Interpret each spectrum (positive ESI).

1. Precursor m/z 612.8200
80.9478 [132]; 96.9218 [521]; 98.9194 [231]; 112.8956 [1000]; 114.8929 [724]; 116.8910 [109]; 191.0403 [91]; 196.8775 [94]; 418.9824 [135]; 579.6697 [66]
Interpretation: Likely inorganic or metal-containing ion. Retention time: 0.3 min.

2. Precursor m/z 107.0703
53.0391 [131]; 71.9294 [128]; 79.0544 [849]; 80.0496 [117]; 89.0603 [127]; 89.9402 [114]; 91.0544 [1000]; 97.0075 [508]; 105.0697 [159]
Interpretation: Ion C4H11O3+, likely [M+H]+ of C4H10O3; structure open. Much of the strong signal is not assigned to this ion. Retention time: 3.0 min.

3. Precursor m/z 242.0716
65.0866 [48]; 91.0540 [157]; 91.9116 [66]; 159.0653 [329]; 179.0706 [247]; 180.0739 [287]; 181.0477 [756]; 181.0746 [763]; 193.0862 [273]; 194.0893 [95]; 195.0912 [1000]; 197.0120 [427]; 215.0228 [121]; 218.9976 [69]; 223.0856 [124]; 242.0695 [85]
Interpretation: Unassigned. Retention time: 3.0 min.

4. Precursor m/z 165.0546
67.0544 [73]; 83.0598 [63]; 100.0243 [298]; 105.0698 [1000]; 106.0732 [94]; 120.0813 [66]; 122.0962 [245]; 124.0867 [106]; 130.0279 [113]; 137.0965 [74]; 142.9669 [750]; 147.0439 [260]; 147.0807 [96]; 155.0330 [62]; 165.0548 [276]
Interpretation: Composition C9H9O3+; not identified further. Retention time: 3.1 min.

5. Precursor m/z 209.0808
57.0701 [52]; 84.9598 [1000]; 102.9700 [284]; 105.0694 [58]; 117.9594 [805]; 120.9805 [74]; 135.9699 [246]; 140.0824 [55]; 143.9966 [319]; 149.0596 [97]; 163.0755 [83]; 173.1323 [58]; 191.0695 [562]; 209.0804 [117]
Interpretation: Ion C11H13O4+, likely [M+H]+ of C11H12O4; structure open. Much of the strong signal is not assigned to this ion. Retention time: 4.2 min.

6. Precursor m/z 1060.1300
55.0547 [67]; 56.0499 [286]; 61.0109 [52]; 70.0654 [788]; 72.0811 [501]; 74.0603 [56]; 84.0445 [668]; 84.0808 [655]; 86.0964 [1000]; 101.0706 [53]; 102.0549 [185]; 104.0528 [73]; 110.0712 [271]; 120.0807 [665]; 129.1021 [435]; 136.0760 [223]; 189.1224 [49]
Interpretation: Low-mass fragments fit 136.0760 C8H10NO+, 129.1021 C6H13N2O+, 120.0807 C8H10N+, 110.0712 C5H8N3+, 102.0549 C4H8NO2+, 101.0706 C4H9N2O+, 86.0964 C5H12N+, 84.0808 C5H10N+, 84.0445 C4H6NO+, 74.0603 C3H8NO+, 72.0811 C4H10N+, 70.0654 C4H8N+, 56.0499 C3H6N+, 55.0547 C4H7+. Possible markers: 136.0760 (tyrosine immonium), 120.0807 (phenylalanine immonium), 110.0712 (histidine immonium). Retention time: 4.4 min.

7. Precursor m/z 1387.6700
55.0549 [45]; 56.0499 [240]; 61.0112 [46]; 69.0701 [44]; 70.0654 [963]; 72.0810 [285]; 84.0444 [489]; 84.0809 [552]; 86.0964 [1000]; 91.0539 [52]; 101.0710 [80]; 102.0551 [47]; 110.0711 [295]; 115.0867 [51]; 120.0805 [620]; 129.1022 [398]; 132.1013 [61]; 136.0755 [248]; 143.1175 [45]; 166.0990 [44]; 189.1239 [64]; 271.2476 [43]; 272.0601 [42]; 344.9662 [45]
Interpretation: Low-mass fragments fit 136.0755 C8H10NO+, 129.1022 C6H13N2O+, 120.0805 C8H10N+, 115.0867 C5H11N2O+, 110.0711 C5H8N3+, 101.0710 C4H9N2O+, 91.0539 C7H7+, 86.0964 C5H12N+, 84.0809 C5H10N+, 84.0444 C4H6NO+, 72.0810 C4H10N+, 70.0654 C4H8N+, 56.0499 C3H6N+. Possible markers: 136.0755 (tyrosine immonium), 120.0805 (phenylalanine immonium), 110.0711 (histidine immonium). Retention time: 4.5 min.

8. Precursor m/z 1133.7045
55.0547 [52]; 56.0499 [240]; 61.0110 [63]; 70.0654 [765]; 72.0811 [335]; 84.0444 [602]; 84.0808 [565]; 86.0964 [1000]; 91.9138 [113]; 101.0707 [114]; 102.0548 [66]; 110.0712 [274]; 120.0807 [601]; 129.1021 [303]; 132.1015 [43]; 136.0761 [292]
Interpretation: Low-mass fragments fit 136.0761 C8H10NO+, 129.1021 C6H13N2O+, 120.0807 C8H10N+, 110.0712 C5H8N3+, 102.0548 C4H8NO2+, 101.0707 C4H9N2O+, 86.0964 C5H12N+, 84.0808 C5H10N+, 84.0444 C4H6NO+, 72.0811 C4H10N+, 70.0654 C4H8N+, 56.0499 C3H6N+, 55.0547 C4H7+. Possible markers: 136.0761 (tyrosine immonium), 120.0807 (phenylalanine immonium), 110.0712 (histidine immonium). Retention time: 4.5 min.

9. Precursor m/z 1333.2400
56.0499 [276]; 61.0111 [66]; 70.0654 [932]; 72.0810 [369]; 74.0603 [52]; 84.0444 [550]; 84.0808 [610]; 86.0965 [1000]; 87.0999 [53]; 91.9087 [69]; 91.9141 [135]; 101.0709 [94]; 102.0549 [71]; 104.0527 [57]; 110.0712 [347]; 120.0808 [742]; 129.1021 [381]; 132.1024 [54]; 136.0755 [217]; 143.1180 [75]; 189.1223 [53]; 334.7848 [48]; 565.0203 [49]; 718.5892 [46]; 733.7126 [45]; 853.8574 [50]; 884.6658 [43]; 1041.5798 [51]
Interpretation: Low-mass fragments fit 143.1180 C7H15N2O+, 136.0755 C8H10NO+, 132.1024 C6H14NO2+, 129.1021 C6H13N2O+, 120.0808 C8H10N+, 110.0712 C5H8N3+, 102.0549 C4H8NO2+, 101.0709 C4H9N2O+, 86.0965 C5H12N+, 84.0808 C5H10N+, 84.0444 C4H6NO+, 74.0603 C3H8NO+, 72.0810 C4H10N+, 70.0654 C4H8N+, 56.0499 C3H6N+. Possible markers: 136.0755 (tyrosine immonium), 120.0808 (phenylalanine immonium), 110.0712 (histidine immonium). Retention time: 4.6 min.

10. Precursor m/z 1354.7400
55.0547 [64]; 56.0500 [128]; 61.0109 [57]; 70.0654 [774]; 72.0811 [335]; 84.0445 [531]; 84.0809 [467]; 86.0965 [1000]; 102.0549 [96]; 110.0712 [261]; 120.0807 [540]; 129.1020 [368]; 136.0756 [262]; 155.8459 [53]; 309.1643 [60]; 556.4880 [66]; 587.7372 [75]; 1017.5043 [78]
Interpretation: Low-mass fragments fit 136.0756 C8H10NO+, 129.1020 C6H13N2O+, 120.0807 C8H10N+, 110.0712 C5H8N3+, 102.0549 C4H8NO2+, 86.0965 C5H12N+, 84.0809 C5H10N+, 84.0445 C4H6NO+, 72.0811 C4H10N+, 70.0654 C4H8N+, 56.0500 C3H6N+, 55.0547 C4H7+. Possible markers: 136.0756 (tyrosine immonium), 120.0807 (phenylalanine immonium), 110.0712 (histidine immonium). Retention time: 4.6 min.

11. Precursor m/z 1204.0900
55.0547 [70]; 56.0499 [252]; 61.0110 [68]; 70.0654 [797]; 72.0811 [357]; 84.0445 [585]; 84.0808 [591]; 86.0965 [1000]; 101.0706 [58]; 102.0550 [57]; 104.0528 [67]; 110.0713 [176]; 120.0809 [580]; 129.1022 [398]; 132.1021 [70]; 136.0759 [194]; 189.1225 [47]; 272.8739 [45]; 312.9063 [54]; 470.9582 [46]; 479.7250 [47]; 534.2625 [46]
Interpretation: Low-mass fragments fit 136.0759 C8H10NO+, 132.1021 C6H14NO2+, 129.1022 C6H13N2O+, 120.0809 C8H10N+, 110.0713 C5H8N3+, 102.0550 C4H8NO2+, 101.0706 C4H9N2O+, 86.0965 C5H12N+, 84.0808 C5H10N+, 84.0445 C4H6NO+, 72.0811 C4H10N+, 70.0654 C4H8N+, 56.0499 C3H6N+, 55.0547 C4H7+. Possible markers: 136.0759 (tyrosine immonium), 120.0809 (phenylalanine immonium), 110.0713 (histidine immonium). Retention time: 4.7 min.

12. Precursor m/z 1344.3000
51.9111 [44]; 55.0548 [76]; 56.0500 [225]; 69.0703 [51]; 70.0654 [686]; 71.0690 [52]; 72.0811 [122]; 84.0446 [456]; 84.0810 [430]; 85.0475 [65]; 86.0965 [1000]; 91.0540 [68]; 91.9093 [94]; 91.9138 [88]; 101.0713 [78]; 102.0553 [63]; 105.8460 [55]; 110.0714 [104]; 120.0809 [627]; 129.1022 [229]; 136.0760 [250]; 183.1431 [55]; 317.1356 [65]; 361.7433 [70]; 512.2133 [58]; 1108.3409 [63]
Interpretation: Low-mass fragments fit 136.0760 C8H10NO+, 129.1022 C6H13N2O+, 120.0809 C8H10N+, 110.0714 C5H8N3+, 102.0553 C4H8NO2+, 101.0713 C4H9N2O+, 91.0540 C7H7+, 86.0965 C5H12N+, 84.0810 C5H10N+, 84.0446 C4H6NO+, 72.0811 C4H10N+, 70.0654 C4H8N+, 69.0703 C5H9+, 56.0500 C3H6N+, 55.0548 C4H7+. Possible markers: 136.0760 (tyrosine immonium), 120.0809 (phenylalanine immonium), 86.0965 (leucine or isoleucine immonium). Retention time: 4.7 min.

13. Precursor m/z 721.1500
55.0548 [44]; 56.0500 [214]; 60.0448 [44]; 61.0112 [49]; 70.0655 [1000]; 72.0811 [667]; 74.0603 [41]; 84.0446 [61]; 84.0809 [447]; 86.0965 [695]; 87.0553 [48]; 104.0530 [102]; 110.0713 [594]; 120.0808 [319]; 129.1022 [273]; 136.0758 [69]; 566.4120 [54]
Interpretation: Low-mass fragments fit 136.0758 C8H10NO+, 129.1022 C6H13N2O+, 120.0808 C8H10N+, 110.0713 C5H8N3+, 86.0965 C5H12N+, 84.0809 C5H10N+, 84.0446 C4H6NO+, 72.0811 C4H10N+, 70.0655 C4H8N+, 56.0500 C3H6N+. Possible markers: 120.0808 (phenylalanine immonium), 110.0713 (histidine immonium), 86.0965 (leucine or isoleucine immonium). Retention time: 4.8 min.

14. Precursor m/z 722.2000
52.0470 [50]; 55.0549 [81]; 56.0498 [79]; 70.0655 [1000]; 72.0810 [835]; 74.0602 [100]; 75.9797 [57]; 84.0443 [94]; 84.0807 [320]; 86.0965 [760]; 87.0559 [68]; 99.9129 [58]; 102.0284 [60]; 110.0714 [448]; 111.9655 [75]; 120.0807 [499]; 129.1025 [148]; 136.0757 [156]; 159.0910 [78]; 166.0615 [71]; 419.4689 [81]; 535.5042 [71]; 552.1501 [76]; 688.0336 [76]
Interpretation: Low-mass fragments fit 159.0910 C10H11N2+, 136.0757 C8H10NO+, 129.1025 C6H13N2O+, 120.0807 C8H10N+, 110.0714 C5H8N3+, 86.0965 C5H12N+, 84.0807 C5H10N+, 84.0443 C4H6NO+, 74.0602 C3H8NO+, 72.0810 C4H10N+, 70.0655 C4H8N+, 56.0498 C3H6N+. Possible markers: 136.0757 (tyrosine immonium), 120.0807 (phenylalanine immonium), 110.0714 (histidine immonium). Retention time: 4.9 min.

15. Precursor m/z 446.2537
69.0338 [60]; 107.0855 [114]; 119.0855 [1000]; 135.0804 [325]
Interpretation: Ion C25H36NO6+, likely [M+NH4]+ of C25H32O6; structure open. Retention time: 5.6 min.
Peak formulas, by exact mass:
  69.0338 = C4H5O+
  107.0855 = C8H11+
  119.0855 = C9H11+
  135.0804 = C9H11O+
Candidates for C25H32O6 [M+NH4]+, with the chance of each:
  Cc1ccc(C2OC(C(O)CO)C3OC(c4ccc(C)c(C)c4)OC(C)C3O2)cc1C: 13%
  Cc1ccc(C2OC3COC(c4ccc(C(C)C)cc4)OC3C(C(O)CO)O2)cc1C: 9%
  Cc1ccc(C2OCC3OC(c4ccc(C(C)C)cc4)OC(C(O)CO)C3O2)cc1C: 5%
  other: 73%

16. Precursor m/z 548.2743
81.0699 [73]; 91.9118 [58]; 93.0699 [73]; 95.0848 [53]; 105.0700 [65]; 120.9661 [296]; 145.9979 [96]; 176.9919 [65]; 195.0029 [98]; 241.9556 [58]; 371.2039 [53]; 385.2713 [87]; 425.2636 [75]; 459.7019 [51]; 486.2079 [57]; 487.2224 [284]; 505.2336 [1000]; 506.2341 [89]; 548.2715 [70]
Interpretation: Likely the lipid LPE 22:6 (C27H44NO7P, [M+Na]+). Retention time: 6.0 min.
Peak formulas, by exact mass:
  81.0699 = C6H9+
  93.0699 = C7H9+
  95.0848 = C7H11+
  105.0700 = C8H9+
  145.9979 = C2H6NNaO3P+
  176.9919 = C3H7NaO5P+
  195.0029 = C3H9NaO6P+
  487.2224 = C25H37NaO6P+ (loss of C2H7NO)
  505.2336 = C25H39NaO7P+ (loss of C2H5N)
  548.2715 = C27H44NNaO7P+ precursor

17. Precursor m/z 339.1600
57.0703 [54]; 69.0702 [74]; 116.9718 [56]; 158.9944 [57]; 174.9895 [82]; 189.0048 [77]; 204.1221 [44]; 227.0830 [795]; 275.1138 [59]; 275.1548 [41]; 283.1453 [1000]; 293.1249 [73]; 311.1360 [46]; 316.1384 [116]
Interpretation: Low-mass fragments fit 69.0702 C5H9+, 57.0703 C4H9+. Retention time: 6.7 min.

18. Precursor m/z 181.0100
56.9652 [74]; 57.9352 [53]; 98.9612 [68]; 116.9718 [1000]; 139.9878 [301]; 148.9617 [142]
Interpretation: Likely inorganic or metal-containing ion. Retention time: 7.4 min.

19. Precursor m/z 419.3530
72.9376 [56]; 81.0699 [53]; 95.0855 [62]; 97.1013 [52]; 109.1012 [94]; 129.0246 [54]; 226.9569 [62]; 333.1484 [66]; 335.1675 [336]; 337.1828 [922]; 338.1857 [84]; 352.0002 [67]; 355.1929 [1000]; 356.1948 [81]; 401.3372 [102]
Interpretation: Low-mass fragments fit 109.1012 C8H13+, 97.1013 C7H13+, 95.0855 C7H11+, 81.0699 C6H9+. Retention time: 8.3 min.

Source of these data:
Organism: Homo sapiens
MS platform: Q Exactive
Material: blood plasma
Method: C18 positive mode Q Exactive
Extract: methanol-water (4:1)
Sampling clock time: 17:20
Clinical group: sleep deprivation
Time: Visit1
Title: ONR Primary - Human-Plasma
Keywords: GNPS, metabolomics, sleep, humans
